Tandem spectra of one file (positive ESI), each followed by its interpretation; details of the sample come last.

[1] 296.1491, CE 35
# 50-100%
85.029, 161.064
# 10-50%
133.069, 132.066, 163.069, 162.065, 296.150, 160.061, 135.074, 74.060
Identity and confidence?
Ion formula C15H22NO5+; adduct and structure open. Likely class: Fatty Acyls. A better scan would help confirm this. The spectrum may be mixed. Observed at 4.1 min.
Chance of each structure for C15H21NO5 [M+H]+: 4-hydroxyphenylacetoylcarnitine, C[N+](C)(C)CC(CC(=O)[O-])OC(=O)Cc1ccc(O)cc1 0.25; not listed 0.75
Assigned peaks: 296.150 C15H22NO5+ (precursor); 160.061 C6H10NO4+ (loss of C9H12O); 132.066 C5H10NO3+ (loss of C10H12O2); 85.029 C4H5O2+; 74.060 C3H8NO+

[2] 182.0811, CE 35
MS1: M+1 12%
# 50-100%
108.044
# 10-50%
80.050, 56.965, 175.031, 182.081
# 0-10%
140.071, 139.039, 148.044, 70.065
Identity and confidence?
C9H12NO3+; most likely C9H11NO3 as [M+H]+. No structure assigned. Observed at 4.2 min.
Chance of each structure for C9H11NO3 [M+H]+: N-(3-hydroxy-4-methoxyphenyl)acetamide, COc1ccc(NC(C)=O)cc1O 0.16; N-(4-hydroxy-3-methoxyphenyl)acetamide, COc1cc(NC(C)=O)ccc1O 0.10; not listed 0.74
Assigned peaks: 182.081 C9H12NO3+ (precursor); 140.071 C7H10NO2+ (loss of C2H2O); 139.039 C7H7O3+ (loss of C2H5N); 108.044 C6H6NO+ (loss of C3H6O2); 80.050 C5H6N+ (loss of C4H6O3)

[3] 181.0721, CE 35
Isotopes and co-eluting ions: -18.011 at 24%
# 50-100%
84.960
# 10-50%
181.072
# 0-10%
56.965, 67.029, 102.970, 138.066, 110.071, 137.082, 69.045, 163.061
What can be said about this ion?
Ion formula C7H9N4O2+; adduct and structure open. Much of the strong signal is not assigned to this ion. Observed at 4.3 min.

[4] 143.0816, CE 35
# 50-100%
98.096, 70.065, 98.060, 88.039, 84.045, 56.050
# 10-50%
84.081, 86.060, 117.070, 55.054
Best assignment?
Ion formula probably C6H11N2O2+. Observed at 4.3 min.
Assigned peaks: 98.060 C5H8NO+ (loss of CH3NO); 88.039 C3H6NO2+ (loss of C3H5N); 86.060 C4H8NO+ (loss of C2H3NO); 84.081 C5H10N+ (loss of CHNO2); 84.045 C4H6NO+ (loss of C2H5NO); 70.065 C4H8N+ (loss of C2H3NO2); 56.050 C3H6N+ (loss of C3H5NO2); 55.054 C4H7+ (loss of C2H4N2O2)

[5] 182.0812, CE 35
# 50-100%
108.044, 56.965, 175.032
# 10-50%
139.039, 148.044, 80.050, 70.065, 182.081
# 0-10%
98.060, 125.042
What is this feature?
C9H12NO3+; most likely C9H11NO3 as [M+H]+. No structure assigned. Observed at 4.2 min.
Chance of each structure for C9H11NO3 [M+H]+: N-(3-hydroxy-4-methoxyphenyl)acetamide, COc1ccc(NC(C)=O)cc1O 0.16; N-(4-hydroxy-3-methoxyphenyl)acetamide, COc1cc(NC(C)=O)ccc1O 0.10; not listed 0.74
Assigned peaks: 182.081 C9H12NO3+ (precursor); 139.039 C7H7O3+ (loss of C2H5N); 108.044 C6H6NO+ (loss of C3H6O2); 98.060 C5H8NO+ (loss of C4H4O2); 80.050 C5H6N+ (loss of C4H6O3); 70.065 C4H8N+ (loss of C5H4O3)

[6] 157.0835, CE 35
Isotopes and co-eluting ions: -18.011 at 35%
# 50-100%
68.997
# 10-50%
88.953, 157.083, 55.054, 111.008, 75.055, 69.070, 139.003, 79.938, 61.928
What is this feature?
No formula scored well. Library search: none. Observed at 4.1 min.

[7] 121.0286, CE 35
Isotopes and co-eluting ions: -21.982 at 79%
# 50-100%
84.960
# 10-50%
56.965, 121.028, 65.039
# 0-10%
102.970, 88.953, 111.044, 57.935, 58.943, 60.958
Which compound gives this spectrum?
Ion formula C7H5O2+; adduct and structure open. May be an in-source fragment. Much of the strong signal is not assigned to this ion. Observed at 4.1 min.

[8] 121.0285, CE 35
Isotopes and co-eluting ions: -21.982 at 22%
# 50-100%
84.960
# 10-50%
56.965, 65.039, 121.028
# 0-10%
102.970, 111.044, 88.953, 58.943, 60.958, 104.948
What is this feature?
Ion formula C7H5O2+; adduct and structure open. May be an in-source fragment. Much of the strong signal is not assigned to this ion. Observed at 4.2 min.

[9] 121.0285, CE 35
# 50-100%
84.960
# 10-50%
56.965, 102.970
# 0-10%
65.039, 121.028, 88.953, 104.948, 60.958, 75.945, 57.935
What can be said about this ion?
Ion formula C7H5O2+; adduct and structure open. May be an in-source fragment. Much of the strong signal is not assigned to this ion. The spectrum may be mixed. Observed at 4.2 min.

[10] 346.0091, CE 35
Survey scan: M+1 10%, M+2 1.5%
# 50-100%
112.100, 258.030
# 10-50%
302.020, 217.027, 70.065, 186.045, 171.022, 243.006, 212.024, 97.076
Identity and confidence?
Likely iron adduct ion: FeC10H14N2O8+. Observed at 4.2 min.

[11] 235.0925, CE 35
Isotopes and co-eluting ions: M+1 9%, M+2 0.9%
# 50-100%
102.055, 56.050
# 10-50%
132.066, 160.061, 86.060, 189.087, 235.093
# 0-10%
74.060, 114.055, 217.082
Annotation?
Likely Ethylenediaminetriacetic acid, O=C(O)CNCCN(CC(=O)O)CC(=O)O (C8H14N2O6, [M+H]+). Likely class: Carboxylic acids and derivatives. Observed at 4.1 min.
Chance of each structure for C8H14N2O6 [M+H]+: Ethylenediaminetriacetic acid, O=C(O)CNCCN(CC(=O)O)CC(=O)O 0.71; not listed 0.29
Assigned peaks: 235.093 C8H15N2O6+ (precursor); 217.082 C8H13N2O5+ (loss of H2O); 189.087 C7H13N2O4+ (loss of CH2O2); 160.061 C6H10NO4+ (loss of C2H5NO2); 132.066 C5H10NO3+ (loss of C3H5NO3); 114.055 C5H8NO2+ (loss of C3H7NO4); 102.055 C4H8NO2+ (loss of C4H7NO4); 86.060 C4H8NO+ (loss of C4H7NO5); 74.060 C3H8NO+ (loss of C5H7NO5); 56.050 C3H6N+ (loss of C5H9NO6)

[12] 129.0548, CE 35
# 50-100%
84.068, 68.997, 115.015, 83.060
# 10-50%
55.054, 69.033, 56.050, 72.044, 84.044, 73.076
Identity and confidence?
Neutral losses: C2H4O2 to 69.033, C2H2O3 to 55.054. By mass alone: 84.044 C4H6NO+, 83.060 C4H7N2+, 72.044 C3H6NO+, 69.033 C4H5O+, 56.050 C3H6N+, 55.054 C4H7+. Commonly read as 84.044 (glutamate or glutamine fragment), though other structures fit. No formula scored well. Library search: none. The spectrum may be mixed. Observed at 4.1 min.

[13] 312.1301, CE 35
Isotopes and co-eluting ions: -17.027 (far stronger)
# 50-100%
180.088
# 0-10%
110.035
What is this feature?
Likely N2,N2-Dimethylguanosine, CN(C)c1nc2c(ncn2C2OC(CO)C(O)C2O)c(=O)[nH]1 (C12H17N5O5, [M+H]+). Observed at 4.3 min.
Chance of each structure for C12H17N5O5 [M+H]+: N2,N2-Dimethylguanosine, CN(C)c1nc2c(ncn2C2OC(CO)C(O)C2O)c(=O)[nH]1 0.86; not listed 0.14
Assigned peaks: 180.088 C7H10N5O+ (loss of C5H8O4)

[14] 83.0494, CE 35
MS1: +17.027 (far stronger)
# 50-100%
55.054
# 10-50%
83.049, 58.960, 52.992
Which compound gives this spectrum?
C5H7O+; most likely C5H8O2 as [M+H-H2O]+. No structure assigned. A better scan would help confirm this. Observed at 4.3 min.
Chance of each structure for C5H8O2 [M+H-H2O]+: 3,3-Dimethylacrylic acid, CC(C)=CC(=O)O 0.12; Tiglic acid, CC=C(C)C(=O)O 0.04; not listed 0.84
Assigned peaks: 83.049 C5H7O+ (precursor); 55.054 C4H7+ (loss of CO)

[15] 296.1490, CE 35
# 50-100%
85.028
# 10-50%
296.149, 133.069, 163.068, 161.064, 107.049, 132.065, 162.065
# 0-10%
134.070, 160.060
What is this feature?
Ion formula C15H22NO5+; adduct and structure open. Likely class: Fatty Acyls. A better scan would help confirm this. Observed at 4.2 min.
Chance of each structure for C15H21NO5 [M+H]+: 4-hydroxyphenylacetoylcarnitine, C[N+](C)(C)CC(CC(=O)[O-])OC(=O)Cc1ccc(O)cc1 0.25; not listed 0.75
Assigned peaks: 296.149 C15H22NO5+ (precursor); 160.060 C6H10NO4+ (loss of C9H12O); 132.065 C5H10NO3+ (loss of C10H12O2); 107.049 C7H7O+ (loss of C8H15NO4); 85.028 C4H5O2+

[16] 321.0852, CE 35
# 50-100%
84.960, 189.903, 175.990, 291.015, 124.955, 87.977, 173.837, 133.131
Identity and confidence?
Likely calcium adduct ion: CaC11H21O8+. A better scan would help confirm this. Observed at 4.0 min.

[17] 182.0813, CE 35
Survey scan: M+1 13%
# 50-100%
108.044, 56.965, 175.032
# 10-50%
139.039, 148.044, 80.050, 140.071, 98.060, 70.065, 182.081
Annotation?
C9H12NO3+; most likely C9H11NO3 as [M+H]+. No structure assigned. Much of the strong signal is not assigned to this ion. Observed at 4.1 min.

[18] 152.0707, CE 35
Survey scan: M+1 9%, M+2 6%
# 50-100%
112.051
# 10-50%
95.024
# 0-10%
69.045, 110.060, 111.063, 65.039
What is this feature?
Ion formula probably C8H10NO2+. Observed at 4.0 min.

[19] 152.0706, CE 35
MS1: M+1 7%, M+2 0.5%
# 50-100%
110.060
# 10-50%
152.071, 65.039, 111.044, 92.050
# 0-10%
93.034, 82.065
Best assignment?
Tentatively Acetaminophen, CC(=O)Nc1ccc(O)cc1 (C8H9NO2, [M+H]+). Likely class: Phenols. Observed at 4.1 min.
Chance of each structure for C8H9NO2 [M+H]+: Acetaminophen, CC(=O)Nc1ccc(O)cc1 0.59; not listed 0.41
Assigned peaks: 152.071 C8H10NO2+ (precursor); 111.044 C6H7O2+ (loss of C2H3N); 110.060 C6H8NO+ (loss of C2H2O); 93.034 C6H5O+ (loss of C2H5NO); 92.050 C6H6N+ (loss of C2H4O2); 82.065 C5H8N+ (loss of C3H2O2); 65.039 C5H5+ (loss of C3H5NO2)

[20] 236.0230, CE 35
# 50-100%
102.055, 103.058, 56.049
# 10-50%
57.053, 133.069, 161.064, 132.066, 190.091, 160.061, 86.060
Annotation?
By mass alone: 160.061 C6H10NO4+, 132.066 C5H10NO3+, 102.055 C4H8NO2+, 86.060 C4H8NO+, 56.049 C3H6N+. No formula scored well. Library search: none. The spectrum may be mixed. Observed at 4.1 min.

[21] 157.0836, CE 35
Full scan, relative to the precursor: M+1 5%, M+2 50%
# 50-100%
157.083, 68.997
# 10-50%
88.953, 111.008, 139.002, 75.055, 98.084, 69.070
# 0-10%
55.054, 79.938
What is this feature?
No formula scored well. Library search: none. Observed at 4.0 min.

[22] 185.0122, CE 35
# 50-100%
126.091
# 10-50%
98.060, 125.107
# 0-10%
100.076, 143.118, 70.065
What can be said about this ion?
No formula scored well. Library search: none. The spectrum may be mixed. Observed at 4.3 min.

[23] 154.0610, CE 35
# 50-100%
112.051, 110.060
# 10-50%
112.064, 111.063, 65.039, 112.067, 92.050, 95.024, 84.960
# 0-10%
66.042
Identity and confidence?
C6H8N3O2+; most likely C6H7N3O2 as [M+H]+. No structure assigned. The spectrum may be mixed. Observed at 4.1 min.

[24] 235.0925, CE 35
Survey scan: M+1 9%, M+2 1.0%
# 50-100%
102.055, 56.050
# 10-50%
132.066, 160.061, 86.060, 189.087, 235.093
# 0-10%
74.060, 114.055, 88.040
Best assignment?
Likely Ethylenediaminetriacetic acid, O=C(O)CNCCN(CC(=O)O)CC(=O)O (C8H14N2O6, [M+H]+). Likely class: Carboxylic acids and derivatives. Observed at 4.2 min.
Chance of each structure for C8H14N2O6 [M+H]+: Ethylenediaminetriacetic acid, O=C(O)CNCCN(CC(=O)O)CC(=O)O 0.71; not listed 0.29
Assigned peaks: 235.093 C8H15N2O6+ (precursor); 189.087 C7H13N2O4+ (loss of CH2O2); 160.061 C6H10NO4+ (loss of C2H5NO2); 132.066 C5H10NO3+ (loss of C3H5NO3); 114.055 C5H8NO2+ (loss of C3H7NO4); 102.055 C4H8NO2+ (loss of C4H7NO4); 88.040 C3H6NO2+ (loss of C5H9NO4); 86.060 C4H8NO+ (loss of C4H7NO5); 74.060 C3H8NO+ (loss of C5H7NO5); 56.050 C3H6N+ (loss of C5H9NO6)

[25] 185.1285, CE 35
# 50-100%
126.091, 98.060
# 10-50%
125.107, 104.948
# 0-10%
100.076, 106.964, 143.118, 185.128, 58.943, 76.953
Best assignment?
Likely N-[3-(2-oxopyrrolidin-1-yl)propyl]acetamide, CC(=O)NCCCN1CCCC1=O (C9H16N2O2, [M+H]+). Likely class: Pyrrolidines. Observed at 4.2 min.
Chance of each structure for C9H16N2O2 [M+H]+: N-[3-(2-oxopyrrolidin-1-yl)propyl]acetamide, CC(=O)NCCCN1CCCC1=O 0.75; not listed 0.25
Assigned peaks: 185.128 C9H17N2O2+ (precursor); 143.118 C7H15N2O+ (loss of C2H2O); 126.091 C7H12NO+ (loss of C2H5NO); 125.107 C7H13N2+ (loss of C2H4O2); 100.076 C5H10NO+ (loss of C4H7NO); 98.060 C5H8NO+ (loss of C4H9NO)

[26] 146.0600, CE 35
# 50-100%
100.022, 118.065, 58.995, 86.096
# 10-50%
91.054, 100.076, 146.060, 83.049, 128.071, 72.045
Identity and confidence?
Ion formula probably C9H8NO+. Much of the strong signal is not assigned to this ion. Observed at 4.3 min.

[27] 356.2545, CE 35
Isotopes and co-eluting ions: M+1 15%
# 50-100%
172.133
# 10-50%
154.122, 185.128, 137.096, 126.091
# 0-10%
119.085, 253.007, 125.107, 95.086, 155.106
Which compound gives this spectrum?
Ion formula probably C18H34N3O4+. Another ion of the same compound would help confirm this. Observed at 4.3 min.
Assigned peaks: 185.128 C9H17N2O2+ (loss of C9H17NO2); 172.133 C9H18NO2+ (loss of C9H16N2O2); 154.122 C9H16NO+; 137.096 C9H13O+; 126.091 C7H12NO+; 119.085 C9H11+

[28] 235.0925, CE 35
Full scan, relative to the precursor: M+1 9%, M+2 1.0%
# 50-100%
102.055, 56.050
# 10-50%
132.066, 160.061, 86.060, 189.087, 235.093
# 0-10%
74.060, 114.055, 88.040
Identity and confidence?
Likely Ethylenediaminetriacetic acid, O=C(O)CNCCN(CC(=O)O)CC(=O)O (C8H14N2O6, [M+H]+). Observed at 4.3 min.
Chance of each structure for C8H14N2O6 [M+H]+: Ethylenediaminetriacetic acid, O=C(O)CNCCN(CC(=O)O)CC(=O)O 0.71; not listed 0.29
Assigned peaks: 235.093 C8H15N2O6+ (precursor); 189.087 C7H13N2O4+ (loss of CH2O2); 160.061 C6H10NO4+ (loss of C2H5NO2); 132.066 C5H10NO3+ (loss of C3H5NO3); 114.055 C5H8NO2+ (loss of C3H7NO4); 102.055 C4H8NO2+ (loss of C4H7NO4); 88.040 C3H6NO2+ (loss of C5H9NO4); 86.060 C4H8NO+ (loss of C4H7NO5); 74.060 C3H8NO+ (loss of C5H7NO5); 56.050 C3H6N+ (loss of C5H9NO6)

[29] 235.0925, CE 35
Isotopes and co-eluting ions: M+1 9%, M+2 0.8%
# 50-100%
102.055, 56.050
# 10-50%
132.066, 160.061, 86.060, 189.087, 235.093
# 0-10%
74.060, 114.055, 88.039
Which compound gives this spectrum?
Likely Ethylenediaminetriacetic acid, O=C(O)CNCCN(CC(=O)O)CC(=O)O (C8H14N2O6, [M+H]+). Likely class: Carboxylic acids and derivatives. Observed at 4.0 min.
Chance of each structure for C8H14N2O6 [M+H]+: Ethylenediaminetriacetic acid, O=C(O)CNCCN(CC(=O)O)CC(=O)O 0.71; not listed 0.29
Assigned peaks: 235.093 C8H15N2O6+ (precursor); 189.087 C7H13N2O4+ (loss of CH2O2); 160.061 C6H10NO4+ (loss of C2H5NO2); 132.066 C5H10NO3+ (loss of C3H5NO3); 114.055 C5H8NO2+ (loss of C3H7NO4); 102.055 C4H8NO2+ (loss of C4H7NO4); 88.039 C3H6NO2+ (loss of C5H9NO4); 86.060 C4H8NO+ (loss of C4H7NO5); 74.060 C3H8NO+ (loss of C5H7NO5); 56.050 C3H6N+ (loss of C5H9NO6)

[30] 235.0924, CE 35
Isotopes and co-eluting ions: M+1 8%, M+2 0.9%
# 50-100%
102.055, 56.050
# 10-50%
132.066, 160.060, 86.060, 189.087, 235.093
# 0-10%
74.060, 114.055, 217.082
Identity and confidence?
Likely Ethylenediaminetriacetic acid, O=C(O)CNCCN(CC(=O)O)CC(=O)O (C8H14N2O6, [M+H]+). Likely class: Carboxylic acids and derivatives. Observed at 4.2 min.
Chance of each structure for C8H14N2O6 [M+H]+: Ethylenediaminetriacetic acid, O=C(O)CNCCN(CC(=O)O)CC(=O)O 0.71; not listed 0.29
Assigned peaks: 235.093 C8H15N2O6+ (precursor); 217.082 C8H13N2O5+ (loss of H2O); 189.087 C7H13N2O4+ (loss of CH2O2); 160.060 C6H10NO4+ (loss of C2H5NO2); 132.066 C5H10NO3+ (loss of C3H5NO3); 114.055 C5H8NO2+ (loss of C3H7NO4); 102.055 C4H8NO2+ (loss of C4H7NO4); 86.060 C4H8NO+ (loss of C4H7NO5); 74.060 C3H8NO+ (loss of C5H7NO5); 56.050 C3H6N+ (loss of C5H9NO6)

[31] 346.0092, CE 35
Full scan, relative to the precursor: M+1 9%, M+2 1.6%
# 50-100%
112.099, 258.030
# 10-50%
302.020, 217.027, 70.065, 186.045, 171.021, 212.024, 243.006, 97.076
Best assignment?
Likely iron adduct ion: FeC10H14N2O8+. A better scan would help confirm this. Observed at 4.2 min.

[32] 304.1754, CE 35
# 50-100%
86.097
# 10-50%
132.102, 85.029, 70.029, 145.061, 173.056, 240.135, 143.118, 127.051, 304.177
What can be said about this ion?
A weak lead: CAR 7:1;O2, C14H25NO6, [M+H]+. A better scan would help confirm this. The spectrum may be mixed. Observed at 4.3 min.
Assigned peaks: 304.177 C14H26NO6+ (precursor); 240.135 C13H20O4+•; 132.102 C6H14NO2+ (loss of C8H12O4); 86.097 C5H12N+; 85.029 C4H5O2+; 70.029 C3H4NO+

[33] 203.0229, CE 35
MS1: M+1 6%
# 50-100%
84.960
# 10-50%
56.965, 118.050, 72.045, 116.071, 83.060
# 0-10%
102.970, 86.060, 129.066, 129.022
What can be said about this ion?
Likely calcium adduct ion: CaC6H11O5+. A better scan would help confirm this. Observed at 4.1 min.

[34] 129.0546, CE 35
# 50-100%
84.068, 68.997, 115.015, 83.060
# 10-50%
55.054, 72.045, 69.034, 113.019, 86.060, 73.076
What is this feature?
Neutral losses: C2H4O2 to 69.034, C2H2O3 to 55.054. By mass alone: 83.060 C4H7N2+, 72.045 C3H6NO+, 69.034 C4H5O+, 55.054 C4H7+. No formula scored well. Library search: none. The spectrum may be mixed. Observed at 4.1 min.

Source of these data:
Instrument: Thermo Orbitrap ID-X tribrid
Sample: run type: pooled QC; material: Blood (plasma); chromatography: Reversed phase; Thermo Accucore C18 (100 2.1mm, 2.6um)
Dataset: Metabolomics of COVID patients
